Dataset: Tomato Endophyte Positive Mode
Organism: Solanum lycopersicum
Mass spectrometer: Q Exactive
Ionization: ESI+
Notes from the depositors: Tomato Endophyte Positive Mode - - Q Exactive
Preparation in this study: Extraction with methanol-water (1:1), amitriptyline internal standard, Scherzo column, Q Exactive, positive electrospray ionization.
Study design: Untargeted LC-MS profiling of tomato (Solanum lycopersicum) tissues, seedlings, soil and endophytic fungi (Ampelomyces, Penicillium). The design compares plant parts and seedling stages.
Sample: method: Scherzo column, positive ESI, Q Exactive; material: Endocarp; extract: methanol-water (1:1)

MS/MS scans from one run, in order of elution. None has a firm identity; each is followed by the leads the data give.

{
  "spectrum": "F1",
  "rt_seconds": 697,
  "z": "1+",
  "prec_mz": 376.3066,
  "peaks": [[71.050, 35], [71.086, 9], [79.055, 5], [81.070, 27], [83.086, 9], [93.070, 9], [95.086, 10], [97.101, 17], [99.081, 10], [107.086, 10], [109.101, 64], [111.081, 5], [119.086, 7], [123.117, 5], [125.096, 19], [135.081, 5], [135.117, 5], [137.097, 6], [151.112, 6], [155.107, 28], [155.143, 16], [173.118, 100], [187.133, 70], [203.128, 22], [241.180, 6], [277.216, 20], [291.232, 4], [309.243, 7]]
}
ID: Assigned ions: 187.133 C10H19O3+, 173.118 C9H17O3+, 109.101 C8H13+. Ion C20H42NO5+, likely [M+NH4]+ of C20H38O5; structure open. Likely class: Fatty Acyls.

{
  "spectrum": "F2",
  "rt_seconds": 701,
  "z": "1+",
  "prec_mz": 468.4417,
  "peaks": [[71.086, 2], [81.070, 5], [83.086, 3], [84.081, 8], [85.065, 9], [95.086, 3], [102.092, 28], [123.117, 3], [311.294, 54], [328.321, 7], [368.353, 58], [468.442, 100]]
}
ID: Fragments: 368.353 C23H46NO2+, 328.321 C20H42NO2+, 311.294 C20H39O2+, 102.092 C5H12NO+, 85.065 C5H9O+, 84.081 C5H10N+. Likely CCCCCCCCCCCCCCCCCC(=O)OCCN1C(C)(C)CC(O)CC1(C)C or a close isomer (C29H57NO3, [M+H]+).
Chance of each structure for C29H57NO3 [M+H]+: CCCCCCCCCCCCCCCCCC(=O)OCCN1C(C)(C)CC(O)CC1(C)C, p=0.71; other, p=0.29

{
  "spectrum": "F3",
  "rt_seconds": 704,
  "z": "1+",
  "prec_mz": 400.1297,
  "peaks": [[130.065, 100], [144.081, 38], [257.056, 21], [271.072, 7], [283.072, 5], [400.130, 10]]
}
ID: By mass alone: 144.081 C10H10N+, 130.065 C9H8N+. Ranked ion formulas (unconfirmed): C23H18N3O4+, score 0.75. The first would be C23H17N3O4 as [M+H]+.

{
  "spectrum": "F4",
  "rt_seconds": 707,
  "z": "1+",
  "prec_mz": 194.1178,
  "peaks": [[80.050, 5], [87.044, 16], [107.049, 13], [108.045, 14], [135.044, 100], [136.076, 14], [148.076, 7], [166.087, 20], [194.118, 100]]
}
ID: Losses from the precursor: C2H4 to 166.087, C3H9N to 135.044. Ion C11H16NO2+, likely [M+H]+ of C11H15NO2; structure open.
Chance of each structure: isoproterenol, CC(C)NCC(O)c1ccc(O)c(O)c1 as [M+H-H2O]+, p=0.05; 2-phenyl-2-(propylamino)acetic acid, CCCNC(C(=O)O)c1ccccc1 as [M+H]+, p=0.05; 2-phenyl-2-(propan-2-ylamino)acetic acid, CC(C)NC(C(=O)O)c1ccccc1 as [M+H]+, p=0.03; other, p=0.87

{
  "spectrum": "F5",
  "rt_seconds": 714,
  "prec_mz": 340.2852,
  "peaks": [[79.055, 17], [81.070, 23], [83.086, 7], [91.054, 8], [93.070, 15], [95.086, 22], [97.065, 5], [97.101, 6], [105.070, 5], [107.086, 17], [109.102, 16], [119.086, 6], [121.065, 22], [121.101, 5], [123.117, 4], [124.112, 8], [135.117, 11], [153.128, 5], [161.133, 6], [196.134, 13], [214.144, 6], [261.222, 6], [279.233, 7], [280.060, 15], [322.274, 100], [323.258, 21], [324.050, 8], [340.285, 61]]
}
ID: Losses from the precursor: NH3 to 323.258, H2O to 322.274. Assigned ions: 322.274 C20H36NO2+, 81.070 C6H9+. Likely the lipid NAE 18:2;O (C20H37NO3, [M+H]+).

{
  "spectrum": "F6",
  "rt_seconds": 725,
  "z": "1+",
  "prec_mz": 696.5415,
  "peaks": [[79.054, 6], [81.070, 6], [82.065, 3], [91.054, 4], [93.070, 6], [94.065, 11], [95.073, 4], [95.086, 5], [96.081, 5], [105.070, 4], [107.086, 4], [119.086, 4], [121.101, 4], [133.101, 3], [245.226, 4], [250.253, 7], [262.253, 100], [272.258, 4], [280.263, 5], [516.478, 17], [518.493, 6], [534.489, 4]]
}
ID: Losses from the precursor: C6H12O6 to 516.478. Tentatively the lipid HexCer 34:3;O2 (C40H73NO8, [M+H]+).

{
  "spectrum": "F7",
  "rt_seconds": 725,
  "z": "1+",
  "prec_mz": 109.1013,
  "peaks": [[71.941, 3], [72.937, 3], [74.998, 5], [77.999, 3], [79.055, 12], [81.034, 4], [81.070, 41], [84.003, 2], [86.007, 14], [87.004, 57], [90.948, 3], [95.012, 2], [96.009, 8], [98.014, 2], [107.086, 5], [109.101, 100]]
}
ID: Losses from the precursor: C2H4 to 81.070. Composition C8H13+; not identified further.

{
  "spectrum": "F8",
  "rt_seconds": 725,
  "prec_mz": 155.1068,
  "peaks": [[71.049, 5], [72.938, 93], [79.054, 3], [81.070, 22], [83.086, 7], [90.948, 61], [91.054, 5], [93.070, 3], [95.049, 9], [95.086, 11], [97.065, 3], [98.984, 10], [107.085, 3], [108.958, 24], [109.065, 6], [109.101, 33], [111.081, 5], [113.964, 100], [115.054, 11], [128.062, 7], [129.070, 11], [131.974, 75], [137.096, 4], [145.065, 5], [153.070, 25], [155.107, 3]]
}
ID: Losses from the precursor: CH2O2 to 109.101, C2H4O2 to 95.086. Fragment formulas: 109.101 C8H13+, 95.086 C7H11+, 81.070 C6H9+. Ion C9H15O2+, likely [M+H]+ of C9H14O2; structure open. Much of the strong signal is not assigned to this ion.

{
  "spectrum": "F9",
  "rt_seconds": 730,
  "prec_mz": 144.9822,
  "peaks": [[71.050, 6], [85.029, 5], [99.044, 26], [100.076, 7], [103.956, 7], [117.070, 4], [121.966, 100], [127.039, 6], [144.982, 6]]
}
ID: Likely inorganic or metal-containing ion. This scan alone may not settle the call.

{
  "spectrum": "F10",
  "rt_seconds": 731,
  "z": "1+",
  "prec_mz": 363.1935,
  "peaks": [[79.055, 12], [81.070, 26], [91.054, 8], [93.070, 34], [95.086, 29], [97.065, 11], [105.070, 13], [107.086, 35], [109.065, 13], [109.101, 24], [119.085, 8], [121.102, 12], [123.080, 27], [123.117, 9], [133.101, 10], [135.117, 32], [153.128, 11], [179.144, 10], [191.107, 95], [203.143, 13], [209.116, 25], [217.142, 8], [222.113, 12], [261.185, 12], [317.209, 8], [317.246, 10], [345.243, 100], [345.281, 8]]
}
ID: Ion formula probably C22H28NaO3+. This ion alone may not settle the call.

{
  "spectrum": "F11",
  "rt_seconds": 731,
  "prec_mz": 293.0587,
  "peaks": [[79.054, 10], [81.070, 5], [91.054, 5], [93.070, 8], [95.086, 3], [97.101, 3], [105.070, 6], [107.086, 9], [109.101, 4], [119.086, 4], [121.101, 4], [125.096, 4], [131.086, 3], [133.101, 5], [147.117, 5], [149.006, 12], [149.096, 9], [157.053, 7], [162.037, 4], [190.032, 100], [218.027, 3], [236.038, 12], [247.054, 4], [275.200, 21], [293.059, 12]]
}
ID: By mass alone: 149.096 C10H13O+, 107.086 C8H11+, 105.070 C8H9+, 93.070 C7H9+, 91.054 C7H7+, 81.070 C6H9+, 79.054 C6H7+. Ranked ion formulas (unconfirmed): C13H13N2O4S+, score 0.61. The first would be C13H12N2O4S as [M+H]+.

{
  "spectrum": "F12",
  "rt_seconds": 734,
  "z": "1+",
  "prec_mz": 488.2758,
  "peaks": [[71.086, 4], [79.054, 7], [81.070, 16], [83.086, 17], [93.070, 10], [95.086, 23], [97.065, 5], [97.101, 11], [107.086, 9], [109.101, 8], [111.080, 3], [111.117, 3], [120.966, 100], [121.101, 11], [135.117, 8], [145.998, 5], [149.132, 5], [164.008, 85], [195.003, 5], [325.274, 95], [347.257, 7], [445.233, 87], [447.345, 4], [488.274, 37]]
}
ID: Peaks explained: 445.233 C20H39NaO7P+, 325.274 C20H37O3+, 164.008 C2H8NNaO4P+. Composition C22H44NNaO7P+; not identified further. Likely class: Glycerophospholipids.

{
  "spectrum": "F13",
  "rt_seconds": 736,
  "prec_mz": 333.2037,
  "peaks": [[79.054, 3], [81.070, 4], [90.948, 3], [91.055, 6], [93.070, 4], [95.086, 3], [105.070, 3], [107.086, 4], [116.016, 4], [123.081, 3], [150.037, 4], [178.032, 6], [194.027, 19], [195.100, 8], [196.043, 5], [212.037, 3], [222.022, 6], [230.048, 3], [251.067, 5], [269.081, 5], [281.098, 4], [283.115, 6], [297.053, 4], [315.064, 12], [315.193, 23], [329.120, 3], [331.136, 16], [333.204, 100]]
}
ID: Losses from the precursor: H2O to 315.193. Peaks explained: 315.193 C18H28NaO3+, 195.100 C9H16NaO3+, 107.086 C8H11+, 93.070 C7H9+, 91.055 C7H7+, 81.070 C6H9+. Ion C18H30NaO4+, likely [M+Na]+ of C18H30O4; structure open.

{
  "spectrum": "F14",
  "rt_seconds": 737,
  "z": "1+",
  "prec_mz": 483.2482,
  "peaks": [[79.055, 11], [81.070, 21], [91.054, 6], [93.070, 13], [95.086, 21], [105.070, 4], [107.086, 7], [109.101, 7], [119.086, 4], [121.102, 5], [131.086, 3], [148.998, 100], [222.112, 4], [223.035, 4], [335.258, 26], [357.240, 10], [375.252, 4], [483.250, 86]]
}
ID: Assigned ions: 335.258 C21H35O3+, 148.998 C2H7NaO4P+. Ion formula probably C23H41NaO7P+.
Chance of each structure for C23H41O7P [M+Na]+: CCC=CCC=CCC=CCCCCCCCC(=O)OCC(O)COP(=O)(O)OCC, p=0.47; other, p=0.53

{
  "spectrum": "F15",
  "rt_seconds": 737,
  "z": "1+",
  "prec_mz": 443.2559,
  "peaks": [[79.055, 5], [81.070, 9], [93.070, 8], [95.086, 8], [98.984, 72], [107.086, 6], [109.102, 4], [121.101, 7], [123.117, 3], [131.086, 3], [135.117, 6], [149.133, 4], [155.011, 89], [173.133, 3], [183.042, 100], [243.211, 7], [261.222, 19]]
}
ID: By mass alone: 135.117 C10H15+, 121.101 C9H13+, 107.086 C8H11+, 95.086 C7H11+, 93.070 C7H9+, 81.070 C6H9+, 79.055 C6H7+. Ranked ion formulas (unconfirmed): C23H40O6P+, score 0.59. The first would be C23H39O6P as [M+H]+.

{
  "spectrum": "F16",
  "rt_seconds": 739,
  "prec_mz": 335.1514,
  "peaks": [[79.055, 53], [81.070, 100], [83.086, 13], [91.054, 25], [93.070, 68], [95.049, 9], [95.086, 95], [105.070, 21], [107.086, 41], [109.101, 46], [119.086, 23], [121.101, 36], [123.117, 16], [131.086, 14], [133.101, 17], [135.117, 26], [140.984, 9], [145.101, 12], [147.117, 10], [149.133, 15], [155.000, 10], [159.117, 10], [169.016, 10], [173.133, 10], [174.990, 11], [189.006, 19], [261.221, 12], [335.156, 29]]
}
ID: By mass alone: 135.117 C10H15+, 121.101 C9H13+, 109.101 C8H13+, 107.086 C8H11+, 95.086 C7H11+, 93.070 C7H9+, 81.070 C6H9+, 79.055 C6H7+. Ranked ion formulas (unconfirmed): C19H19N4O2+, score 0.09.

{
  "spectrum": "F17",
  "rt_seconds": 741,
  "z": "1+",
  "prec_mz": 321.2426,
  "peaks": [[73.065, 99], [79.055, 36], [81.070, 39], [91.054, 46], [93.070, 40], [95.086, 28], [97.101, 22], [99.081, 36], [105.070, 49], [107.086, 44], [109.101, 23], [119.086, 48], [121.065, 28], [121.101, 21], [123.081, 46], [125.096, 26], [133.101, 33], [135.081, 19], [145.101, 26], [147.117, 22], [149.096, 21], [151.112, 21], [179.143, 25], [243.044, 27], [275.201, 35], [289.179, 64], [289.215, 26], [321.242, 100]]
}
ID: Losses from the precursor: C2H6O to 275.201. Ion C20H33O3+, likely [M+H]+ of C20H32O3; structure open.

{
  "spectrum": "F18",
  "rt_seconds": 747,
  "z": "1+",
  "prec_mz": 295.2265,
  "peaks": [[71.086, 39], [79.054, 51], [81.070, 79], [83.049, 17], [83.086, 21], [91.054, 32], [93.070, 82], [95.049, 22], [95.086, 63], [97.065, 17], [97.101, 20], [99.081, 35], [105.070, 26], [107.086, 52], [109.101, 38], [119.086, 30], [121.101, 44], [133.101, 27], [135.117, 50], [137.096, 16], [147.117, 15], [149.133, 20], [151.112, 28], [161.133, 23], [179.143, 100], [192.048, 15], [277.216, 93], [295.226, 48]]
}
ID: Losses from the precursor: H2O to 277.216. Tentatively the lipid FA 18:3;O (C18H30O3, [M+H]+).

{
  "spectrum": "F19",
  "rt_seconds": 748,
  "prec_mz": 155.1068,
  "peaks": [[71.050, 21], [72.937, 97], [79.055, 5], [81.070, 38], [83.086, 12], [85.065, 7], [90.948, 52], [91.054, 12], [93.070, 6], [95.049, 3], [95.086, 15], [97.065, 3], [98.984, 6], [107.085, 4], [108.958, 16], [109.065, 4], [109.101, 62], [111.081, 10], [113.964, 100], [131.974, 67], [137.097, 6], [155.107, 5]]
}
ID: Losses from the precursor: CH2O2 to 109.101, C2H4O2 to 95.086. Ion C9H15O2+, likely [M+H]+ of C9H14O2; structure open. Much of the strong signal is not assigned to this ion.
